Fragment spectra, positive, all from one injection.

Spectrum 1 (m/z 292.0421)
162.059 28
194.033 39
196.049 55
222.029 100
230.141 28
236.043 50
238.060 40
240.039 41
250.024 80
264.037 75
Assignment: Likely metal adduct ion. Eluted at 0.6 min.

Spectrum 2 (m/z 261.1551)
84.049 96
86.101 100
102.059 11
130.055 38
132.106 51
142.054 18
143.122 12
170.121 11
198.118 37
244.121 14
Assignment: Tentative composition C10H21N4O4+. The call may need more than this one scan. Much of the strong signal is not assigned to this ion. Eluted at 2.3 min.

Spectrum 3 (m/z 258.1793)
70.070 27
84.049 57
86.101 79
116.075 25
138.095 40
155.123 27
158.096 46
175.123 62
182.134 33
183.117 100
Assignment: No formula scored well. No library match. Eluted at 2.5 min.

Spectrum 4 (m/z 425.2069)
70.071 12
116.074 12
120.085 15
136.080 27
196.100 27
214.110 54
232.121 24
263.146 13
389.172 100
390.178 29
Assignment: No formula scored well. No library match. Eluted at 2.6 min.

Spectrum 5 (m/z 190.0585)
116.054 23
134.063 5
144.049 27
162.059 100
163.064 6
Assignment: Probably not a sample metabolite as such: aluminium adduct ion, AlC10H11O2+. Eluted at 2.7 min.

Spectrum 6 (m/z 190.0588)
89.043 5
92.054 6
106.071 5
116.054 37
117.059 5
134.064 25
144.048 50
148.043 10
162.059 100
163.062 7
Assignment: Probably not a sample metabolite as such: aluminium adduct ion, AlC10H11O2+. Eluted at 2.7 min.

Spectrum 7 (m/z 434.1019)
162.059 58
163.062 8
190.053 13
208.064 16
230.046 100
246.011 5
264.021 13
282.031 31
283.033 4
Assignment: Tentative formulas, best first: C19H20N3O7S+ 0.08. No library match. Eluted at 2.8 min.

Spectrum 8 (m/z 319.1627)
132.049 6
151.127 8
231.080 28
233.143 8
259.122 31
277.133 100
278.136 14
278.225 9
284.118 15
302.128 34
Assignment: Likely metal adduct ion. Eluted at 2.9 min.

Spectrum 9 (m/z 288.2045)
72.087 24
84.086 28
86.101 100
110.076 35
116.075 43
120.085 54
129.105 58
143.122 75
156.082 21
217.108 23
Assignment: No formula scored well. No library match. Eluted at 2.9 min.

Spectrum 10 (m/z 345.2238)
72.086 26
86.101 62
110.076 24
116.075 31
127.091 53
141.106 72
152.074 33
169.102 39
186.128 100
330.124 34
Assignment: Tentative composition C14H29N6O4+. The call may need more than this one scan. Much of the strong signal is not assigned to this ion. Eluted at 3.0 min.

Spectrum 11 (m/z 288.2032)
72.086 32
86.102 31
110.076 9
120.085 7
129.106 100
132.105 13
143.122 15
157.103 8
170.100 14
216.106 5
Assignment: No formula scored well. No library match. Eluted at 3.0 min.

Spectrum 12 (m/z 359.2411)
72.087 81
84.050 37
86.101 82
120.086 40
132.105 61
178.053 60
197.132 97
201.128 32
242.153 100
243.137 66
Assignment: No formula scored well. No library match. Eluted at 3.1 min.

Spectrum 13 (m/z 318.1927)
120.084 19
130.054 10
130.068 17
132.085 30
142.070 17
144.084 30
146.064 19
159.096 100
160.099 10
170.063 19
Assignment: Tentative composition C15H28NO6+. The call may need more than this one scan. Much of the strong signal is not assigned to this ion. Eluted at 3.6 min.

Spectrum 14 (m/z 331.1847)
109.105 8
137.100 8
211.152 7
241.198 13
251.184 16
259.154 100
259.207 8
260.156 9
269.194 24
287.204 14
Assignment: Tentative formulas, best first: C19H27N2OS+ 0.13. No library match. Eluted at 3.8 min.

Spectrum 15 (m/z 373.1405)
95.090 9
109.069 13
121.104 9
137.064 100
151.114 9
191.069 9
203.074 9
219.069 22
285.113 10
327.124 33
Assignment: Probably not a sample metabolite as such: calcium adduct ion, CaC12H29O10+. Eluted at 4.1 min.

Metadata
Species: Mus musculus
Instrument: impact
Study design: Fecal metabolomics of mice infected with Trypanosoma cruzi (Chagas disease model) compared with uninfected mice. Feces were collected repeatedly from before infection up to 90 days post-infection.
Sample: method: LC-MS C18 positive ESI, maXis Impact; material: feces; treatment: uninfected control; infection phase: post; health: healthy; latitude and longitude as deposited: 32.84 N, 117.26 W; extract: 50% methanol; time: day 17 post-infection
Tags: Chagas, fecal, Trypanosoma cruzi
